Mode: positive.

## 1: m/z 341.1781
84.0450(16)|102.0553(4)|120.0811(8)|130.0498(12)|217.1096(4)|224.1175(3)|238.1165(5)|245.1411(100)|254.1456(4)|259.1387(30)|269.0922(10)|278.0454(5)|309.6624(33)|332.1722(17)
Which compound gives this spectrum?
Low-mass fragments fit 130.0498 C5H8NO3+, 120.0811 C8H10N+, 84.0450 C4H6NO+. Often a marker: 84.0450 (glutamate or glutamine fragment); isomers are possible. Observed at 3.8 min.

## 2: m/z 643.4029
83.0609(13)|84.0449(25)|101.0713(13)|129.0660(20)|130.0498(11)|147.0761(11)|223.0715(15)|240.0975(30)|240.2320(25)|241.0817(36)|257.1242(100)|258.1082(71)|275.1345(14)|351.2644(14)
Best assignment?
Low-mass fragments fit 147.0761 C5H11N2O3+, 130.0498 C5H8NO3+, 129.0660 C5H9N2O2+, 101.0713 C4H9N2O+, 84.0449 C4H6NO+, 83.0609 C4H7N2+. Often a marker: 84.0449 (glutamate or glutamine fragment); isomers are possible. Observed at 3.8 min.

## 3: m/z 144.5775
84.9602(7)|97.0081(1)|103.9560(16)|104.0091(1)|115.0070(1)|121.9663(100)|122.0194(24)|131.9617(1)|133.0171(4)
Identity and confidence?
Likely inorganic or metal-containing ion. Observed at 3.8 min.

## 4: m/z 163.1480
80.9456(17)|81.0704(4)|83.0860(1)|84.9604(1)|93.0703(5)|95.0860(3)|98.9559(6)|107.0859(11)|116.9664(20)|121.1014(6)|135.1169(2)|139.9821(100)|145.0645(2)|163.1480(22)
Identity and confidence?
Ion formula C12H19+; adduct and structure open. Possibly formed in the source. Some main peaks are unassigned, so the spectrum may be mixed. Observed at 3.9 min.

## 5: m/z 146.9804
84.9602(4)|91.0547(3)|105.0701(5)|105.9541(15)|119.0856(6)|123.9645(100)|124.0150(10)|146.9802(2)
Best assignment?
Unknown. Observed at 3.9 min.

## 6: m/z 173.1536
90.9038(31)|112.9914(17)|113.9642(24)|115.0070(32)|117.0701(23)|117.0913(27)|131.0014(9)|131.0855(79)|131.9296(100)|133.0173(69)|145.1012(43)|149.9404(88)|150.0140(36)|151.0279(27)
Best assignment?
Ion formula probably C10H21O2+. Some main peaks are unassigned, so the spectrum may be mixed. Observed at 3.9 min.

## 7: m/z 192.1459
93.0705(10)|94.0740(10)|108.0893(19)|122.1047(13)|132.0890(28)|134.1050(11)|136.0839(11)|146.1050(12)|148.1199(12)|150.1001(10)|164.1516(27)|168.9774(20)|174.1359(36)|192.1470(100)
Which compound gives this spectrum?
Ion formula C13H19O+; adduct and structure open. What was isolated is the M+1 isotope of that ion. Observed at 3.9 min.

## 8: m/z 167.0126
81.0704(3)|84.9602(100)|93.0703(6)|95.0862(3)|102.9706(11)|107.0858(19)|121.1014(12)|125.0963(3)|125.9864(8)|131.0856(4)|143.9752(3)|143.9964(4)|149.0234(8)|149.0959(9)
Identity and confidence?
No annotation. Observed at 3.9 min.

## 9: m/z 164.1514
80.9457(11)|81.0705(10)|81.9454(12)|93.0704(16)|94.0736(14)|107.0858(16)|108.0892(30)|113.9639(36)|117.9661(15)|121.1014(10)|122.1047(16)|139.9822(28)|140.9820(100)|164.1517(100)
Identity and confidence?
Ion formula C12H19+; adduct and structure open. What was isolated is the M+1 isotope of that ion. Observed at 3.9 min.

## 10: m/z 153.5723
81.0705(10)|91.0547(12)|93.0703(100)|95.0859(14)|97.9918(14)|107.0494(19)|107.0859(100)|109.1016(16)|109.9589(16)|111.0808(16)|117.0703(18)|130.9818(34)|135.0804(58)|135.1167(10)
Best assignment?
Unknown. Observed at 3.9 min.

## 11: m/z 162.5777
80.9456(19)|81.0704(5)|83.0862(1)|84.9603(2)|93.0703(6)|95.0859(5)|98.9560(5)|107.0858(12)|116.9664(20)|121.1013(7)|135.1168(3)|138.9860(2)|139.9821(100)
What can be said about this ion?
No annotation. Observed at 3.9 min.

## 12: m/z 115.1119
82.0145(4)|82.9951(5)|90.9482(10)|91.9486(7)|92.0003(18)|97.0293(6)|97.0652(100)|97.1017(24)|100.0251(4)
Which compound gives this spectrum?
Ion formula probably C7H15O+. This scan alone may not settle the call. Observed at 3.9 min.

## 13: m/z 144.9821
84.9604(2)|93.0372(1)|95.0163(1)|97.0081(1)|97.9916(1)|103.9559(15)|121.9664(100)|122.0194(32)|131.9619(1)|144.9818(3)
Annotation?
Likely inorganic or metal-containing ion. Observed at 3.9 min.

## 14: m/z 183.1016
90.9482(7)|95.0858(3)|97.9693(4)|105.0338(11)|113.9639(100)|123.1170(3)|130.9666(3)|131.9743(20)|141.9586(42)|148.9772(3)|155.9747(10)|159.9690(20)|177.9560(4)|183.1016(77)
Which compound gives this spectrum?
Likely inorganic or metal-containing ion. Observed at 4.0 min.

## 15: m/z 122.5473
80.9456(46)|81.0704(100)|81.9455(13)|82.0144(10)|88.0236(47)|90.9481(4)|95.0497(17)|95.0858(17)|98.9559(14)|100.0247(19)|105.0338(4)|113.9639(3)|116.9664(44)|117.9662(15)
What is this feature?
Not annotated. Observed at 4.0 min.

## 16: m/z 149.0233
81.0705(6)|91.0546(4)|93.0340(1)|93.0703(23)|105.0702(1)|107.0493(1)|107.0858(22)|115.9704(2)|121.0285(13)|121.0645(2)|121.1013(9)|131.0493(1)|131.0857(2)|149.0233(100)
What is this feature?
Ion formula C8H5O3+; adduct and structure open. Observed at 4.0 min.

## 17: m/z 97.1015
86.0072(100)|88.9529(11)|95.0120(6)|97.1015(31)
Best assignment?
Ion formula probably C7H13+. Possibly formed in the source. Observed at 4.0 min.

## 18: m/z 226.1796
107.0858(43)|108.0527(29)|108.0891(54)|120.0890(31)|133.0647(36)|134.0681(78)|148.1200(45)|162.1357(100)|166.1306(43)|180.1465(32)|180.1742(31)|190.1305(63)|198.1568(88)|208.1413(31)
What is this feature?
Ion formula probably C13H24NO2+. This scan alone may not settle the call. Some main peaks are unassigned, so the spectrum may be mixed. Observed at 4.0 min.

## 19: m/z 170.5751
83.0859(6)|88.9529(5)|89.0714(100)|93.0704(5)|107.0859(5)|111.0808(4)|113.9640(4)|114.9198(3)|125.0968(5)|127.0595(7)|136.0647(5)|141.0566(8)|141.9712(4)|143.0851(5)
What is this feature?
Not annotated. Observed at 4.0 min.

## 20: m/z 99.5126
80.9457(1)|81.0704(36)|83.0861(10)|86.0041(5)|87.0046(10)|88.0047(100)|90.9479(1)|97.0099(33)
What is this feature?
Unassigned. Observed at 4.0 min.

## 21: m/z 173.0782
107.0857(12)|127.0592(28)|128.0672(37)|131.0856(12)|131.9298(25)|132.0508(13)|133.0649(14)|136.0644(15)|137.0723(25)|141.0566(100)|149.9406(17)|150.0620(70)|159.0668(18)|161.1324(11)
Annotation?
Ion formula probably C6H14NaO4+. The call may need more than this one scan. Some main peaks are unassigned, so the spectrum may be mixed. Observed at 4.0 min.

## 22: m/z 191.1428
81.0704(17) = C6H9+ loss of C7H10O|93.0704(22) = C7H9+ loss of C6H10O|95.0859(13) = C7H11+ loss of C6H8O|107.0858(29) = C8H11+ loss of C5H8O|116.9664(22)|121.1014(22) = C9H13+ loss of C4H6O|131.0855(28) = C10H11+ loss of C3H8O|135.0802(14) = C9H11O+ loss of C4H8|139.9820(40)|147.1169(16) = C11H15+ loss of C2H4O|163.1480(34) = C12H19+ loss of CO|167.9770(92)|173.1323(35) = C13H17+ loss of H2O|191.1430(100) = precursor
Best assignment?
Ion formula C13H19O+; adduct and structure open. Observed at 4.0 min.

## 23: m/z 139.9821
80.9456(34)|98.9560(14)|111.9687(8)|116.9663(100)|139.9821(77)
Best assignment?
Likely inorganic or metal-containing ion. Observed at 4.1 min.

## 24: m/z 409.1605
86.0969(5) = C5H12N+|129.1023(2)|136.0392(41) = C7H6NO2+|154.0497(5) = C7H8NO3+|164.0341(100) = C8H6NO3+|182.0447(10) = C8H8NO4+|191.0811(2)|193.0602(1)|209.0918(13) = C10H13N2O3+|219.0763(9) = C11H11N2O3+ loss of C8H14O5|221.0547(2)|237.0867(53) = C11H13N2O4+ loss of C8H12O4|265.0818(10) = C12H13N2O5+ loss of C7H12O3|363.1548(2)
Best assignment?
[M+H]+ of C19H24N2O8; best candidate, uncertain: CCC1C(=O)OC(C)C(NC(=O)c2cccc(NC=O)c2O)C(=O)OC(C)C1O. Likely class: Benzene and substituted derivatives. Observed at 4.1 min.
Chance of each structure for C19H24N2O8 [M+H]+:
- CCC1C(=O)OC(C)C(NC(=O)c2cccc(NC=O)c2O)C(=O)OC(C)C1O 0.63
- CCC1OC(=O)C(NC(=O)c2cccc(NC=O)c2O)C(C)OC(=O)C(C)C1O (in silico) 0.03
- something else 0.34

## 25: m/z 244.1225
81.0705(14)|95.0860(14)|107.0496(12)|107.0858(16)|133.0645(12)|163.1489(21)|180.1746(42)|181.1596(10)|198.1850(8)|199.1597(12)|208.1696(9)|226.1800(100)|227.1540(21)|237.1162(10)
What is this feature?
Low-mass fragments fit 107.0858 C8H11+, 107.0496 C7H7O+, 95.0860 C7H11+, 81.0705 C6H9+. Observed at 4.1 min.

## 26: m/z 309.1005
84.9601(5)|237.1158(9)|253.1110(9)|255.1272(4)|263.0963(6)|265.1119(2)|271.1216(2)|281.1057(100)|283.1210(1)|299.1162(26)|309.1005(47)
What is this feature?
Likely metal adduct ion. Observed at 4.1 min.

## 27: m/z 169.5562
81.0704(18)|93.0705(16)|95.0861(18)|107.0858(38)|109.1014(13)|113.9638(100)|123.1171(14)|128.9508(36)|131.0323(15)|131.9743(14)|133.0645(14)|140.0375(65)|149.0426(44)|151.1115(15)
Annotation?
Unknown. Observed at 4.1 min.

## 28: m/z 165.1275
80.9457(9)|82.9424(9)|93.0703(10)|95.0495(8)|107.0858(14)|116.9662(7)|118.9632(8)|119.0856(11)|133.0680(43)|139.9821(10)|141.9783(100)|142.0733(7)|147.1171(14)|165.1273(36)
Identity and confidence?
Ion formula probably C11H17O+. Some main peaks are unassigned, so the spectrum may be mixed. Observed at 4.1 min.

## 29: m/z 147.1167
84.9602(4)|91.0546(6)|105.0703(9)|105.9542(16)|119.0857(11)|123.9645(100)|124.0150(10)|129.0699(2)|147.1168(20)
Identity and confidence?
Ion formula probably C11H15+. Some main peaks are unassigned, so the spectrum may be mixed. Observed at 4.1 min.

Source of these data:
Sample origin: Streptomyces albus
Instrument: Q Exactive
Preparation in this study: Grown on ISP2 agar 6 days; extracted with butanol or methanol; Q Exactive LC-MS/MS.
Study design: Streptomyces albus J1074 was grown on ISP2 agar for 6 days and extracted with butanol and methanol. An uninoculated ISP2 agar extract serves as the medium blank for metabolite profiling.
Strain: J1074
Medium: ISP2 agar
Time: 6 days
Study: Streptomyces albus J1074
MassIVE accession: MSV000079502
